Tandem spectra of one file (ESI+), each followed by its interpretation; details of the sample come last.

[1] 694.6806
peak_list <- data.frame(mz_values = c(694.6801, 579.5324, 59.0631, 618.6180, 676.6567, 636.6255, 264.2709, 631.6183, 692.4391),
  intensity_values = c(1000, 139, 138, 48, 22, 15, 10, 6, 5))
Reads as inorganic or metal-containing ion. (p = 0.80). Retention time: 523 s.

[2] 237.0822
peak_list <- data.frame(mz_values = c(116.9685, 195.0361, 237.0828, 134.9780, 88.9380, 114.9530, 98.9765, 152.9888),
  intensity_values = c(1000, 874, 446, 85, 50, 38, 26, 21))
Probably not a sample metabolite as such: calcium adduct ion, CaC8H21O3S+. (p = 0.93). Retention time: 535 s.

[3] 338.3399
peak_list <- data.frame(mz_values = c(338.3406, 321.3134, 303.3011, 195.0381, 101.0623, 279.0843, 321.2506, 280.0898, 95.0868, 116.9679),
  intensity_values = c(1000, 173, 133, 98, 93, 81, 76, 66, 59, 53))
Best ion formula, uncertain: C22H44NO+. Retention time: 535 s.

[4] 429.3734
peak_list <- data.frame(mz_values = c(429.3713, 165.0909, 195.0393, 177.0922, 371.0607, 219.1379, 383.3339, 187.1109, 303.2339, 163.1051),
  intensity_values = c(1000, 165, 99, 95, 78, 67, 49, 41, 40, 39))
Ion formula C29H49O2+; adduct and structure open. A better scan would help confirm this. Retention time: 536 s.

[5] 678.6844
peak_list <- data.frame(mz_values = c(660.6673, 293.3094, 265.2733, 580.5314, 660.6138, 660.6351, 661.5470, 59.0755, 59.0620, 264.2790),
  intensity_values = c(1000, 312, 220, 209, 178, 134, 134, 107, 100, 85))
Reads as inorganic or metal-containing ion. A better scan would help confirm this. (p = 0.78). Retention time: 537 s.

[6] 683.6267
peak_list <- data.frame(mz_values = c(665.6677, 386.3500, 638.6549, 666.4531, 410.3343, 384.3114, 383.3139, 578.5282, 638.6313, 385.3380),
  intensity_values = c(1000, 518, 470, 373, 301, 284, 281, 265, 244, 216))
Best ion formula, uncertain: C41H83N2O5+. Another ion of the same compound would help confirm this. Retention time: 537 s.

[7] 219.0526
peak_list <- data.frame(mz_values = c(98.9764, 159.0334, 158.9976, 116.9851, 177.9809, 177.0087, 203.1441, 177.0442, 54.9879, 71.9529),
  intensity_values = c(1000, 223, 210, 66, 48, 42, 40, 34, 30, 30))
Reads as metal adduct ion. (p = 0.60). Retention time: 538 s.

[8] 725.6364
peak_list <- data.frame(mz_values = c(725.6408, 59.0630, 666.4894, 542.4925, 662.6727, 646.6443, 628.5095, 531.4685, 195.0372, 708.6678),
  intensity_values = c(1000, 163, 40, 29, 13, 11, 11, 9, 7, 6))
Ion formula C43H85N2O6+; adduct and structure open. Another ion of the same compound would help confirm this. Retention time: 551 s.

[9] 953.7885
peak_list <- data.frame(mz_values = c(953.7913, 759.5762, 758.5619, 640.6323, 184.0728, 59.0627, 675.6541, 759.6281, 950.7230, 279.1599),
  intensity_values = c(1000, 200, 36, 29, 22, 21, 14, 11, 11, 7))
Ion formula C59H105N2O7+; adduct and structure open. Another ion of the same compound would help confirm this. Retention time: 555 s.

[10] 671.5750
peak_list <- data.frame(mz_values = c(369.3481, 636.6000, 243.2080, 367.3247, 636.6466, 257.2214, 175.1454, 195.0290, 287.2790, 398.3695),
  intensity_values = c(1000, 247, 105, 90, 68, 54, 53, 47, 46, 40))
Ion formula C47H75O2+; adduct and structure open. A better scan would help confirm this. Retention time: 556 s.

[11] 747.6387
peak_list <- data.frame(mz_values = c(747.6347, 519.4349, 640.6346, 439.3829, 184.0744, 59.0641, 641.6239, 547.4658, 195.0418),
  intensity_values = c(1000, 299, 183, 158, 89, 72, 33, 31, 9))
Best ion formula, uncertain: C42H88N2O6P+. A better scan would help confirm this. Retention time: 556 s.

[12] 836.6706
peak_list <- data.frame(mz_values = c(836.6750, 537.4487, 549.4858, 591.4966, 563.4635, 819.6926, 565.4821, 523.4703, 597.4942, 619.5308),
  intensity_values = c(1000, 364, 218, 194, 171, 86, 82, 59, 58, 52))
Best ion formula, uncertain: C53H90NO6+. Retention time: 557 s.

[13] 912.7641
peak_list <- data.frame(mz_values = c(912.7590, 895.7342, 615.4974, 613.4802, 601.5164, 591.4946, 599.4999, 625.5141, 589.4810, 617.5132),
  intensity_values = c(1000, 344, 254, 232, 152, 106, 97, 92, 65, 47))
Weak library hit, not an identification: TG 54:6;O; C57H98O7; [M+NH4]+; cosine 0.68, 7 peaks. Formula: undetermined. Retention time: 557 s.

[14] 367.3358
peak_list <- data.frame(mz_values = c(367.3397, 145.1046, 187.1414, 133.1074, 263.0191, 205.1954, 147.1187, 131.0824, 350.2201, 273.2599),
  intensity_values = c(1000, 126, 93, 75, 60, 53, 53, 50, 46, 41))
Best ion formula, uncertain: C27H43+. Retention time: 558 s.

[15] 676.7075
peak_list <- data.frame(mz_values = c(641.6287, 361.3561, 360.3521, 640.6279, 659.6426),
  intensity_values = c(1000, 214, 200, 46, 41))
Reads as inorganic or metal-containing ion. (p = 0.80). Retention time: 558 s.

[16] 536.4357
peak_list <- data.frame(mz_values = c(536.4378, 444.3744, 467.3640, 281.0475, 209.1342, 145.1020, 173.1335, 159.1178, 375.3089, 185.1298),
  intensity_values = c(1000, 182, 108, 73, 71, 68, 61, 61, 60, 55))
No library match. Formula: undetermined. Low-mass fragments fit 173.1335 C13H17+, 159.1178 C12H15+, 145.1020 C11H13+. Retention time: 568 s.

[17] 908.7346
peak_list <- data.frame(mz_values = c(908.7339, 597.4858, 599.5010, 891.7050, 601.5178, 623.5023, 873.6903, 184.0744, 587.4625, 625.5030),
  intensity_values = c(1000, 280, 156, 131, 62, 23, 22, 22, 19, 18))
Ion formula C57H98NO7+; adduct and structure open. Retention time: 570 s.

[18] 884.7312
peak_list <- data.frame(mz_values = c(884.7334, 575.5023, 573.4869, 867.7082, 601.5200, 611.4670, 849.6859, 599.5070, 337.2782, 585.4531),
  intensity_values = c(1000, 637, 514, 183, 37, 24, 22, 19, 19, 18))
Best ion formula, uncertain: C55H98NO7+. Retention time: 577 s.

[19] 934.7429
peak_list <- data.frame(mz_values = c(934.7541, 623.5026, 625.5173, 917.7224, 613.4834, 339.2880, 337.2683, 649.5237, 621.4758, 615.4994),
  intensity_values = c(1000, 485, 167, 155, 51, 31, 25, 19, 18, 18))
C59H100NO7+; most likely C59H96O7 as [M+NH4]+. No structure assigned. (p = 0.88). Retention time: 577 s.

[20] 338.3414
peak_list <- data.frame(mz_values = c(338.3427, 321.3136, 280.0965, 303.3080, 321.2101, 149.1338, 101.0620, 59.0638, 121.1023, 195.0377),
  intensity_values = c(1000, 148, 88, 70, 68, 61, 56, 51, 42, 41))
Ion formula C22H44NO+; adduct and structure open. Retention time: 578 s.

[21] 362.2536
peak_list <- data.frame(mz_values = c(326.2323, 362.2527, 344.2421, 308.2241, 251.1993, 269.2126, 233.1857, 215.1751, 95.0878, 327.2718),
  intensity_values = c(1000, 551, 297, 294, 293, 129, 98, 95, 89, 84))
C18H36NO6+; most likely C18H35NO6 as [M+H]+. No structure assigned. A better scan would help confirm this. (p = 0.83). Retention time: 578 s.
Ranked candidates for C18H35NO6 [M+H]+: O=C(O)CNC(=O)CCCCCCCC(O)C(O)CCCCCCO (in silico): 0.14; other: 0.86

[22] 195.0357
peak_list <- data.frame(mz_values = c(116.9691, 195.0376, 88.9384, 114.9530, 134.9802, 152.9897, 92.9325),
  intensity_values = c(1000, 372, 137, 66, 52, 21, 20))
Reads as inorganic or metal-containing ion. (p = 0.80). Retention time: 581 s.

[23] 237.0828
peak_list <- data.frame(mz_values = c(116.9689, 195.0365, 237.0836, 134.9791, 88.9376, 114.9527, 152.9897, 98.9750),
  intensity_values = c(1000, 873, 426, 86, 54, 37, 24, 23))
Probably not a sample metabolite as such: calcium adduct ion, CaC8H21O3S+. (p = 0.93). Retention time: 581 s.

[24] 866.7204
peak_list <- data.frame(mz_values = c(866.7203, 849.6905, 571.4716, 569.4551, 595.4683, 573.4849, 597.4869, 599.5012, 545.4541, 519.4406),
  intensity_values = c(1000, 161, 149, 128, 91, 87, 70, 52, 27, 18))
Ion formula C55H96NO6+; adduct and structure open. Retention time: 582 s.

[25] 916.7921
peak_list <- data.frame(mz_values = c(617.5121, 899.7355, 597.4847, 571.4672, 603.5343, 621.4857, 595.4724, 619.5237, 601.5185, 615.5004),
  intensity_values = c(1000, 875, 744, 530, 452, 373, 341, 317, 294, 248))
Ion formula C57H106NO7+; adduct and structure open. Retention time: 582 s.

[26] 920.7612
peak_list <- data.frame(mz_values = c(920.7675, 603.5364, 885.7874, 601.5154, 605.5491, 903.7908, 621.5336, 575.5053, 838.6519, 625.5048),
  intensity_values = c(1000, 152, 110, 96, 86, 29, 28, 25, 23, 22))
Best ion formula, uncertain: C59H100NO6+. Retention time: 585 s.

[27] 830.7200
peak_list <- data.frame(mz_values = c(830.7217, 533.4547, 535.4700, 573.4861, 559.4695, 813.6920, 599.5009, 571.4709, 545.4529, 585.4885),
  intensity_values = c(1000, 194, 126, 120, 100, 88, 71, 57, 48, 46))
Ion formula C52H96NO6+; adduct and structure open. A better scan would help confirm this. Retention time: 594 s.

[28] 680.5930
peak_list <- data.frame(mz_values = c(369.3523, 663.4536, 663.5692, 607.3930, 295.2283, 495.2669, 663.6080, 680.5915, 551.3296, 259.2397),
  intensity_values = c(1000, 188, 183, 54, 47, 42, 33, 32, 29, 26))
Tentatively CCCc1oc(CCCCCCCCC(=O)OC2CCC3(C)C(=CCC4C3CCC3(C)C(C(C)CCCC(C)C)CCC43)C2)c(C)c1C or a related isomer (C45H74O3, [M+NH4]+). Class: Steroids and steroid derivatives. (p = 0.52). Retention time: 604 s.

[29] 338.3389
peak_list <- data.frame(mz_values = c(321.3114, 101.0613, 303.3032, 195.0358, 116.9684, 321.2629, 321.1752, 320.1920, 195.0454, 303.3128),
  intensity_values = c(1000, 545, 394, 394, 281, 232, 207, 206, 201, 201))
Ion formula C22H44NO+; adduct and structure open. A better scan would help confirm this. Retention time: 649 s.

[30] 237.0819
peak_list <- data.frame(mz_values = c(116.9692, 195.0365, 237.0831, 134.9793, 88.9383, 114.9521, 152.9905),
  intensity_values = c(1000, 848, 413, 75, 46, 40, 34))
Probably not a sample metabolite as such: calcium adduct ion, CaC8H21O3S+. (p = 0.93). Retention time: 652 s.

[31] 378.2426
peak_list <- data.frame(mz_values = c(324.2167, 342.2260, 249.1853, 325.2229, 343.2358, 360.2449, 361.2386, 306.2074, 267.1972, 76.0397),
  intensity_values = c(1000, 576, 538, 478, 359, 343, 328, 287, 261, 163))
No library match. Formula: undetermined. Low-mass fragments fit 76.0397 C2H6NO2+. Retention time: 661 s.

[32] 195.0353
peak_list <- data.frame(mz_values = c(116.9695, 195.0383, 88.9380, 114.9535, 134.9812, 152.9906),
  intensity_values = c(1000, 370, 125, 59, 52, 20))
Reads as inorganic or metal-containing ion. (p = 0.80). Retention time: 663 s.

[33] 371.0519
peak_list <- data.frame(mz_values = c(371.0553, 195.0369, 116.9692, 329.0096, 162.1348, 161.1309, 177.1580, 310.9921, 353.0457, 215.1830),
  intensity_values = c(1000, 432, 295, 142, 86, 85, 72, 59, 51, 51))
Reads as metal adduct ion. A better scan would help confirm this. (p = 0.64). Retention time: 663 s.

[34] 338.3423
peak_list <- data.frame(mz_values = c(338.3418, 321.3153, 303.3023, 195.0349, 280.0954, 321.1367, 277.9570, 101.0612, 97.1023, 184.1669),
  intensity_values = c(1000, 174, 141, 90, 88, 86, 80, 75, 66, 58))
Probably FA 22:1 amide, C22H43NO, as [M+H]+. Retention time: 673 s.

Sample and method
Organism or sample type: Homo sapiens
Material: serum
Clinical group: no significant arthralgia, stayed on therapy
Treatment: aromatase inhibitor therapy
Method: positive mode
Time: 3 months
Study: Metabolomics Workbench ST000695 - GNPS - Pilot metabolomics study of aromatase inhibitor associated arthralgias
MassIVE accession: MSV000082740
